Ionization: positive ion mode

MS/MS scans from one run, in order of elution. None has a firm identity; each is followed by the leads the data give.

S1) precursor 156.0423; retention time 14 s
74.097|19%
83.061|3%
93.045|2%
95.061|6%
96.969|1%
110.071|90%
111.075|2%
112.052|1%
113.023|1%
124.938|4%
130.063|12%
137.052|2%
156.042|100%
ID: Likely inorganic or metal-containing ion. This scan alone may not settle the call. Confidence 0.78.

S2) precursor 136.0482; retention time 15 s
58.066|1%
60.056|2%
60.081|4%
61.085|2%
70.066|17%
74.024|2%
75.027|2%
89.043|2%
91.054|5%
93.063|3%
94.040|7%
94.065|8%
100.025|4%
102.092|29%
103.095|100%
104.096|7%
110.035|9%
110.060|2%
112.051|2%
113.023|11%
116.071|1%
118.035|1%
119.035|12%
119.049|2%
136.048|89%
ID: Ion formula probably C4H7N3NaO+. Another ion of the same compound would help confirm this.

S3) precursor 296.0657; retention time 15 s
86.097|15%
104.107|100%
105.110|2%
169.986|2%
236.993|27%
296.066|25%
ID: Likely Glycero-3-phosphocholine, C[N+](C)(C)CCOP(=O)([O-])OCC(O)CO (C8H20NO6P, [M+K]+). Likely class: Glycerophospholipids. Confidence 0.87.
Candidates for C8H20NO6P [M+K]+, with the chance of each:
- Glycero-3-phosphocholine, C[N+](C)(C)CCOP(=O)([O-])OCC(O)CO (87%)
- other (13%)
Peaks:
- 86.097: C5H12N+
- 104.107: C5H14NO+ choline
- 236.993: C5H11KO6P+ (piece *CCOP(=O)([O-])OCC(O)CO)
- 296.066: precursor

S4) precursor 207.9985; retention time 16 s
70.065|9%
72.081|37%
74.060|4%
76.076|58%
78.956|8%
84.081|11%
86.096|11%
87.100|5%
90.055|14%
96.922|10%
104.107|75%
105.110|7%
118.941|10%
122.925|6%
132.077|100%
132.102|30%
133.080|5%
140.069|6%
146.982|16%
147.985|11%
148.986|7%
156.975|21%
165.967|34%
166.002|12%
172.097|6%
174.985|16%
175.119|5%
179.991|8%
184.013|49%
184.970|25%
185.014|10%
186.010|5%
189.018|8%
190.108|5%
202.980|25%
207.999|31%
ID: Unassigned.

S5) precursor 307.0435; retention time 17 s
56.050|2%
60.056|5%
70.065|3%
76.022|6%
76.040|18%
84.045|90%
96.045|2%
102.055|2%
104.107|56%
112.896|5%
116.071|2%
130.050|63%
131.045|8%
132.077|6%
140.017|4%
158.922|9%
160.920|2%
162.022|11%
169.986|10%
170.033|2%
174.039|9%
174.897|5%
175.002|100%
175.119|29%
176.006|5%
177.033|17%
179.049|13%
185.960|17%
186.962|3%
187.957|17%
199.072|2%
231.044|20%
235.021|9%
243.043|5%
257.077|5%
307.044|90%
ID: Neutral losses: C5H8O4 to 175.002. Small ions: 130.050 C5H8NO3+, 104.107 C5H14NO+, 84.045 C4H6NO+, 76.040 C2H6NO2+. Tentative formulas, best first: C8H12N4O7P+ 0.10.

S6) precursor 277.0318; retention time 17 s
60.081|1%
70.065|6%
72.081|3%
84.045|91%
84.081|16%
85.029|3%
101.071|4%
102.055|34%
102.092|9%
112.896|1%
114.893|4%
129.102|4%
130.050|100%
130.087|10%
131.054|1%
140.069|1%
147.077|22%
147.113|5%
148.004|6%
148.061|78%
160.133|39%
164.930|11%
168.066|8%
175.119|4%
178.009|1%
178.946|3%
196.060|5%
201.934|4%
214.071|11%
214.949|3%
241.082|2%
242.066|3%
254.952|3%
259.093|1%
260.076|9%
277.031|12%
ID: Small ions: 130.050 C5H8NO3+, 102.055 C4H8NO2+, 84.045 C4H6NO+, 70.065 C4H8N+. Tentative formulas, best first: C9H13N2O4S2+ 0.09.

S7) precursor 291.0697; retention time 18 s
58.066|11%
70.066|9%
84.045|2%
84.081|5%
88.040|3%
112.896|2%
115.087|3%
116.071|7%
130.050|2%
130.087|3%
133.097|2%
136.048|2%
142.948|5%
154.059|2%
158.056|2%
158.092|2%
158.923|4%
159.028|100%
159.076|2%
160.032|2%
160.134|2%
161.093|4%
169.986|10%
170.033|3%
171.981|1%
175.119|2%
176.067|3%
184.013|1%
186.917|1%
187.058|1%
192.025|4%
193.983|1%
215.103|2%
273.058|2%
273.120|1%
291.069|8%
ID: [M+Na]+ of C10H12N4O5; a weak lead is Inosine, O=c1nc[nH]c2c1ncn2C1OC(CO)C(O)C1O or something close to it. Likely class: Purine nucleosides. Confidence 0.60.
Candidates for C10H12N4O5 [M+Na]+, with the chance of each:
- Inosine, O=c1nc[nH]c2c1ncn2C1OC(CO)C(O)C1O (41%)
- O=C1N=CN=C2C1C=NN2C1OC(CO)C(O)C1O (4%)
- 2-(hydroxymethyl)-5-(7H-purin-6-yloxy)oxolane-3,4-diol, OCC1OC(Oc2ncnc3nc[nH]c23)C(O)C1O (3%)
- other (52%)
Peaks:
- 58.066: C3H8N+
- 70.066: C4H8N+
- 84.081: C5H10N+
- 116.071: C5H10NO2+
- 159.028: C5H4N4NaO+
- 291.069: precursor

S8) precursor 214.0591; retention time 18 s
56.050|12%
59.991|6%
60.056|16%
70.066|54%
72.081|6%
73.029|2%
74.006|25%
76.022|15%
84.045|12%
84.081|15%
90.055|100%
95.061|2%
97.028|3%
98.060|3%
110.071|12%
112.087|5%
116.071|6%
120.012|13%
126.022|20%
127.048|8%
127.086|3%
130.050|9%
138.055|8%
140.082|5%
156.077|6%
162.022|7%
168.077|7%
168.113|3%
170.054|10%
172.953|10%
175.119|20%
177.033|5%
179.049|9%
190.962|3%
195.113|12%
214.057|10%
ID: Ion formula probably C6H13KN3O3+. This scan alone may not settle the call. Confidence 0.74.
Candidates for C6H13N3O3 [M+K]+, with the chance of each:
- Citrulline, NC(=O)NCCCC(N)C(=O)O (18%)
- other (82%)
Peaks:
- 56.050: C3H6N+
- 70.066: C4H8N+
- 72.081: C4H10N+
- 84.045: C4H6NO+
- 84.081: C5H10N+
- 90.055: C3H8NO2+
- 110.071: C5H8N3+
- 112.087: C5H10N3+
- 116.071: C5H10NO2+ (CH3KN2O lost)
- 130.050: C5H8NO3+ (CH5KN2 lost)
- 140.082: C6H10N3O+ (H3KO2 lost)
- 156.077: C6H10N3O2+ (H3KO lost)
- 214.057: precursor

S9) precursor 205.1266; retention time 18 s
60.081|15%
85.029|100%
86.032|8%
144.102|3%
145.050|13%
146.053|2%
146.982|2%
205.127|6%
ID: Ion formula C9H18NO4+; adduct and structure open. Likely class: Carboxylic acids and derivatives. What was isolated is the M+1 isotope of that ion. Confidence 0.98.

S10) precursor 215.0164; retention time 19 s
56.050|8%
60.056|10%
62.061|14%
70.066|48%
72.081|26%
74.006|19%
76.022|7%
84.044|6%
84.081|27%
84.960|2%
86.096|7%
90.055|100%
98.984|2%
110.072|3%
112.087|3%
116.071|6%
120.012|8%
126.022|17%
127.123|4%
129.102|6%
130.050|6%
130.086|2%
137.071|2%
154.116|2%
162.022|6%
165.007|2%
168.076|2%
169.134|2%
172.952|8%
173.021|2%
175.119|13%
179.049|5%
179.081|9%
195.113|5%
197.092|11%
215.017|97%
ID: Unassigned.

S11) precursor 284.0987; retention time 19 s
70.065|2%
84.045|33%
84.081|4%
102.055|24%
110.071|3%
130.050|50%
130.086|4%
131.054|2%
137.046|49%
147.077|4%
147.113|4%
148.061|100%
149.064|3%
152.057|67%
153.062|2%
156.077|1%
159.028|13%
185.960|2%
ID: Likely formula C10H13N5O5 ([M+H]+, ion C10H14N5O5+). This scan alone may not settle the call. Confidence 0.70.
Candidates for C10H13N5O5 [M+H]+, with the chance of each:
- Crotonoside, Nc1nc(O)nc2c1ncn2C1OC(CO)C(O)C1O (10%)
- Guanosine, Nc1nc2c(ncn2C2OC(CO)C(O)C2O)c(=O)[nH]1 (4%)
- 7-beta-Ribofuranosylguanine, Nc1nc2ncn(C3OC(CO)C(O)C3O)c2c(=O)[nH]1 (4%)
- other (82%)
Peaks:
- 84.045: C4H6NO+
- 84.081: C5H10N+
- 102.055: C4H8NO2+
- 130.050: C5H8NO3+
- 137.046: C5H5N4O+
- 148.061: C5H10NO4+
- 152.057: C5H6N5O+
- 159.028: C4H5N3O4+•

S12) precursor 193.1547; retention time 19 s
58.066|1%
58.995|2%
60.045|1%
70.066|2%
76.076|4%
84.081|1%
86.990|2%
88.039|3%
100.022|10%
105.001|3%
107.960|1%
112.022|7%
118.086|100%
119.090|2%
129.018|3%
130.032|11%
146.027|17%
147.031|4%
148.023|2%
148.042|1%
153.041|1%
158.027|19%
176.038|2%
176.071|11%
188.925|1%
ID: Ion formula probably C8H21N2O3+. Another ion of the same compound would help confirm this. Confidence 0.79.
Peaks:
- 118.086: C5H12NO2+ (C3H9NO lost)

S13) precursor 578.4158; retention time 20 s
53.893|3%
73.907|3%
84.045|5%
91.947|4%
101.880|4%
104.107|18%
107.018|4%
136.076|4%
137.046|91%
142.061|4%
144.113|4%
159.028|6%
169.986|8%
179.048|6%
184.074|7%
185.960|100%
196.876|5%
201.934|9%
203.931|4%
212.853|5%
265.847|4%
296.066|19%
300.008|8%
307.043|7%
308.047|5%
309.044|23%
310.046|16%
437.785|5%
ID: Small ions: 137.046 C5H5N4O+, 104.107 C5H14NO+.

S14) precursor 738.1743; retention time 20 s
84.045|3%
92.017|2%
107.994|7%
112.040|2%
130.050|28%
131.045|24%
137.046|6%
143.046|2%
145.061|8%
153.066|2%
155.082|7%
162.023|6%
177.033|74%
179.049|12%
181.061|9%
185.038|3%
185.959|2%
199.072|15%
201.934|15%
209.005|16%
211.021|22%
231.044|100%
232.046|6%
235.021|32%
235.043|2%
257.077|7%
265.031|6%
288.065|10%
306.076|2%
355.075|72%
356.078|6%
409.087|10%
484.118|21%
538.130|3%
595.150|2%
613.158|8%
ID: Small ions: 155.082 C7H11N2O2+, 145.061 C5H9N2O3+, 130.050 C5H8NO3+.

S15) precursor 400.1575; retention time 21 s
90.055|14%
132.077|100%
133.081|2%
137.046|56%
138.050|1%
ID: Small ions: 137.046 C5H5N4O+, 90.055 C3H8NO2+.

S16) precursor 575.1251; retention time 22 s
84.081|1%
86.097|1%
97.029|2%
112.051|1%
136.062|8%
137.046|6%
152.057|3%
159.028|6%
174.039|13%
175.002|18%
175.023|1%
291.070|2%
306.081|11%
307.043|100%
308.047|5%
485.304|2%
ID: Small ions: 136.062 C5H6N5+. Tentative formulas, best first: C16H29N6O13P2+ 0.09.
